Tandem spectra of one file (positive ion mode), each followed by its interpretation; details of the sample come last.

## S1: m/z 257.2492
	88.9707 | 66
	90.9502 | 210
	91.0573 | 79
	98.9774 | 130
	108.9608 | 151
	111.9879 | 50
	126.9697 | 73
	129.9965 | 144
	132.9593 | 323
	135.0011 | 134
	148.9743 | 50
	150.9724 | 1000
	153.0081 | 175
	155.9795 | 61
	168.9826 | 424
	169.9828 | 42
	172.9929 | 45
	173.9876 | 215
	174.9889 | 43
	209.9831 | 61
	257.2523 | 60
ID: Likely inorganic or metal-containing ion. Estimated probability 0.80. Observed at 1.8 min.

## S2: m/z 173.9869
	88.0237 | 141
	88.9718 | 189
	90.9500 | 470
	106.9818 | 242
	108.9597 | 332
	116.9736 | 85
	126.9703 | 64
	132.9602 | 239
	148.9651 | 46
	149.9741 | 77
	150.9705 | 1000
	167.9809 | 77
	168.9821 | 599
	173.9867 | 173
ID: Likely inorganic or metal-containing ion. Estimated probability 0.80. Observed at 1.8 min.

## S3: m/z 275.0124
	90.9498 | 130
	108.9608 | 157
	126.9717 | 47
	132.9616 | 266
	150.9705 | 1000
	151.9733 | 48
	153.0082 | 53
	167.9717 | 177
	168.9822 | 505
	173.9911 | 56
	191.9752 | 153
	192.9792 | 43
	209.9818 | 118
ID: Likely inorganic or metal-containing ion. Estimated probability 0.80. Observed at 1.8 min.

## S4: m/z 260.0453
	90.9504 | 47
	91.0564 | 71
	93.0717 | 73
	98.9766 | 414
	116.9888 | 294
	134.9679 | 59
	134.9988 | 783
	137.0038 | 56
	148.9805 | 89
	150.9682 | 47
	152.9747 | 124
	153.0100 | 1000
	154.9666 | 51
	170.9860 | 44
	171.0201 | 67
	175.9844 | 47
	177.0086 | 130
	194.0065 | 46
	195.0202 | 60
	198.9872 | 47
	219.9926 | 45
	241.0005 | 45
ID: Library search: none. Formula candidates: C6H16NO6P2+, score 0.24. Observed at 1.8 min.

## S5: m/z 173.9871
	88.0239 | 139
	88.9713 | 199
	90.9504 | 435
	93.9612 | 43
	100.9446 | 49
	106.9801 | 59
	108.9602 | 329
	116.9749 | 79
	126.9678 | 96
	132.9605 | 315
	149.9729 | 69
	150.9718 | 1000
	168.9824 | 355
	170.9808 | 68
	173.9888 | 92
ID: Likely inorganic or metal-containing ion. Estimated probability 0.80. Observed at 1.8 min.

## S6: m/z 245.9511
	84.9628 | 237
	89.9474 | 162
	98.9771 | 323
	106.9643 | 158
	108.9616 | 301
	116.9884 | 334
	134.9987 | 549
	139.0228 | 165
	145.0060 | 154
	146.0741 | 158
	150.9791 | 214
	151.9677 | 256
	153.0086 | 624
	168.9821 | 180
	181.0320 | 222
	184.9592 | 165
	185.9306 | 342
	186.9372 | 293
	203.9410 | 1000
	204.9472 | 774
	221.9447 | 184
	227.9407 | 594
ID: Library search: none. Formula: undetermined. Mass differences fit H2O to 227.9407, C2H2O to 203.9410, C2H4O2 to 185.9306. Observed at 1.9 min.

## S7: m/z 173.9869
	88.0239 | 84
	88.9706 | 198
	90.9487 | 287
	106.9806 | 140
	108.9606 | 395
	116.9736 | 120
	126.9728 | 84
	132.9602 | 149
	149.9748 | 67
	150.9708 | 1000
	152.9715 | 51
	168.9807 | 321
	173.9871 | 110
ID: Likely inorganic or metal-containing ion. Estimated probability 0.80. Observed at 1.9 min.

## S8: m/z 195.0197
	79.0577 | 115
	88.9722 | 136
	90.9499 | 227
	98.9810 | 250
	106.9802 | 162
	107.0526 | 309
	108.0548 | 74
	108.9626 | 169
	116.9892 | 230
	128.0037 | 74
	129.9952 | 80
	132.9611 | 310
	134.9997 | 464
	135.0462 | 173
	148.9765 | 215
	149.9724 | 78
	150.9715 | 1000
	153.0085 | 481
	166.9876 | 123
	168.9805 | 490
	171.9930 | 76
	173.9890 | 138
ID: Likely inorganic or metal-containing ion. Estimated probability 0.80. Observed at 1.9 min.

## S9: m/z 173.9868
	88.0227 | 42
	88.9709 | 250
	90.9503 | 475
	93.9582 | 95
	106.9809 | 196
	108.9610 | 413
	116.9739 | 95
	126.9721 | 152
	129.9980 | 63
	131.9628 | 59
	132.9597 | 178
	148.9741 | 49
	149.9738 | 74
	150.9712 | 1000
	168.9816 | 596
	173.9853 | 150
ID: Likely inorganic or metal-containing ion. Estimated probability 0.80. Observed at 1.9 min.

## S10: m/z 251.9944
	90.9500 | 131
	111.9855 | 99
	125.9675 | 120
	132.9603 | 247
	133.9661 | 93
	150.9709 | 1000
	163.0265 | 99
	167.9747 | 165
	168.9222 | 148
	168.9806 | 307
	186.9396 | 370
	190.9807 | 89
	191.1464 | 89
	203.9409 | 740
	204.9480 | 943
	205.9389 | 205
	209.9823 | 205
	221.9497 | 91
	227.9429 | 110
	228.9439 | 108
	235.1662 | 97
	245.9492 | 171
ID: Likely inorganic or metal-containing ion. This scan alone may not settle the call. Estimated probability 0.78. Observed at 1.9 min.

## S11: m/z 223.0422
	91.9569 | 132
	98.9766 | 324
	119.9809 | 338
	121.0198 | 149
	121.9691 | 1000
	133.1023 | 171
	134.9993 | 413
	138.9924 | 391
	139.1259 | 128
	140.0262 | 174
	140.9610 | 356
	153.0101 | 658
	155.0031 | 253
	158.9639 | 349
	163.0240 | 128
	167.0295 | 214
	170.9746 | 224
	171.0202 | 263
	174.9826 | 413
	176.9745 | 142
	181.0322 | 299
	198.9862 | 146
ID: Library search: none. Formula: undetermined. Mass differences fit C2H2O to 181.0322. Observed at 1.9 min.

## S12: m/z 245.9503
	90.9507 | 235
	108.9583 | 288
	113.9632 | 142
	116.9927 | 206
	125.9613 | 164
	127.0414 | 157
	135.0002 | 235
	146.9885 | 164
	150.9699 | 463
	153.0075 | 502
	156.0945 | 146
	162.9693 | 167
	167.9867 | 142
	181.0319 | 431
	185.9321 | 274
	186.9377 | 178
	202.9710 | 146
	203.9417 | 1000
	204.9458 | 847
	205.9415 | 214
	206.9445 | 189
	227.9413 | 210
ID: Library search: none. Formula: undetermined. Mass differences fit H2O to 227.9413, C2H2O to 203.9417. Observed at 1.9 min.

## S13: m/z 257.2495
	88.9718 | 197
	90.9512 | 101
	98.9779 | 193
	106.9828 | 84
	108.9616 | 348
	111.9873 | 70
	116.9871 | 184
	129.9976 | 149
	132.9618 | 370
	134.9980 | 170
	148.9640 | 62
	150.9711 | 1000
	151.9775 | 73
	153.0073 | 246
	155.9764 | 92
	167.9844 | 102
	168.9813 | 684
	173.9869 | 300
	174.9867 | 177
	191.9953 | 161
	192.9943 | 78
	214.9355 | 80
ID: Likely inorganic or metal-containing ion. Estimated probability 0.80. Observed at 1.9 min.

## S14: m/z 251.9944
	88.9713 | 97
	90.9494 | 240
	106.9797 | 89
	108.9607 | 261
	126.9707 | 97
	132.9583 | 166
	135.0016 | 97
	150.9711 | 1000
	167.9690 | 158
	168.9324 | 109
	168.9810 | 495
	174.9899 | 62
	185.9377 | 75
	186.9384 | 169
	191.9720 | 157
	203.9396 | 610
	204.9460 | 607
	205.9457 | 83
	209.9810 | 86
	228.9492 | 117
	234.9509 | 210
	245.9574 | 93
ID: Likely inorganic or metal-containing ion. Estimated probability 0.80. Observed at 1.9 min.

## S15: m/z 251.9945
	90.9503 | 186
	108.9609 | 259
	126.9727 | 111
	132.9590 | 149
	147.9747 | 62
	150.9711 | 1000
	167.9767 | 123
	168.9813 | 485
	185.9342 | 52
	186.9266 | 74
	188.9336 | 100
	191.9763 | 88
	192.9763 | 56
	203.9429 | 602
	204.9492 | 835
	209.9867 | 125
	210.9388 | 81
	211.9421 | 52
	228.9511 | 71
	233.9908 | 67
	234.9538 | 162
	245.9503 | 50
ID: Likely inorganic or metal-containing ion. This scan alone may not settle the call. Estimated probability 0.78. Observed at 2.0 min.

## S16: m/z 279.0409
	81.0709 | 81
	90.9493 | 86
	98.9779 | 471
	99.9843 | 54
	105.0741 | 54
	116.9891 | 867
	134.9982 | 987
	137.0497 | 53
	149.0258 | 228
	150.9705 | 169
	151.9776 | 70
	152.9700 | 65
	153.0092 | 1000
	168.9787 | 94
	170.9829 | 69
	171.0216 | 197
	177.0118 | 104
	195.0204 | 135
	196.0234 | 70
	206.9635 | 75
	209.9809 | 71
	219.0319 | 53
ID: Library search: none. Formula: undetermined. Mass differences fit C6H10O5 to 116.9891, C6H12O6 to 98.9779. Observed at 2.0 min.

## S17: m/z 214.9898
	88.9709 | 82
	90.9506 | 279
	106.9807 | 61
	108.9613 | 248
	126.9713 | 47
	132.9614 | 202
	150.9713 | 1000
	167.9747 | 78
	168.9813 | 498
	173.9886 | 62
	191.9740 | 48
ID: Likely inorganic or metal-containing ion. Estimated probability 0.80. Observed at 2.0 min.

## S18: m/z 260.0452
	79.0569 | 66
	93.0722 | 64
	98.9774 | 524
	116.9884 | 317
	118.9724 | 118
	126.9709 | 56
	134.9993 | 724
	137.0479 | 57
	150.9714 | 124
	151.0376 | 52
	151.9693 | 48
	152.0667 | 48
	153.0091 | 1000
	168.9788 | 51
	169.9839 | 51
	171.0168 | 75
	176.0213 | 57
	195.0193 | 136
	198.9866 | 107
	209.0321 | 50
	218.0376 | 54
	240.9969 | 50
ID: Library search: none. Formula candidates: C6H16NO6P2+, score 0.21. Observed at 2.0 min.

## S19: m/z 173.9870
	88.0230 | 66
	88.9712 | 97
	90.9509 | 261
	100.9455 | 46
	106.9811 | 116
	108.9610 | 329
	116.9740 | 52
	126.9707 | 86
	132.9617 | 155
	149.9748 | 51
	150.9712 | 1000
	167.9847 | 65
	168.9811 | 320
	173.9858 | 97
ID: Likely inorganic or metal-containing ion. Estimated probability 0.80. Observed at 2.0 min.

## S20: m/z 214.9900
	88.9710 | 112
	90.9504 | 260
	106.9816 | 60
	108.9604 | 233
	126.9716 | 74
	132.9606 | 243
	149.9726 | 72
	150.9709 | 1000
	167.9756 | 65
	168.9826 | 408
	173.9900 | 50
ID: Likely inorganic or metal-containing ion. Estimated probability 0.80. Observed at 2.0 min.

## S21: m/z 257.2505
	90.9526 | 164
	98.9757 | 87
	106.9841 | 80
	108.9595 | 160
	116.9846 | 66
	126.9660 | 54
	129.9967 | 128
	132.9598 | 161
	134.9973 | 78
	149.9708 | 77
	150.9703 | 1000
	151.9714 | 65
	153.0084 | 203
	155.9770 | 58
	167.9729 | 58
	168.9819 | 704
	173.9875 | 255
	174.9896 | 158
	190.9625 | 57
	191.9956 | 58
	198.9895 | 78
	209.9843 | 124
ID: Likely inorganic or metal-containing ion. Estimated probability 0.80. Observed at 2.0 min.

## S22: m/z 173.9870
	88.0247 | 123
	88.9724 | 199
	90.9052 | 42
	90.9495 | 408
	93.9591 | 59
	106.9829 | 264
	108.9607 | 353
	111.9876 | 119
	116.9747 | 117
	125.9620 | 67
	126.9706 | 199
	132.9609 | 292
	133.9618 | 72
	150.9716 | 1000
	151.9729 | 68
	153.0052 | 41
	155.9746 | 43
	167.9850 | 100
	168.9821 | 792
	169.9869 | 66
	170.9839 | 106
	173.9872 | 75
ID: Likely inorganic or metal-containing ion. Estimated probability 0.80. Observed at 2.0 min.

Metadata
Organisms in the study include: Mus musculus, Leishmania major
Instrument: maXis
Study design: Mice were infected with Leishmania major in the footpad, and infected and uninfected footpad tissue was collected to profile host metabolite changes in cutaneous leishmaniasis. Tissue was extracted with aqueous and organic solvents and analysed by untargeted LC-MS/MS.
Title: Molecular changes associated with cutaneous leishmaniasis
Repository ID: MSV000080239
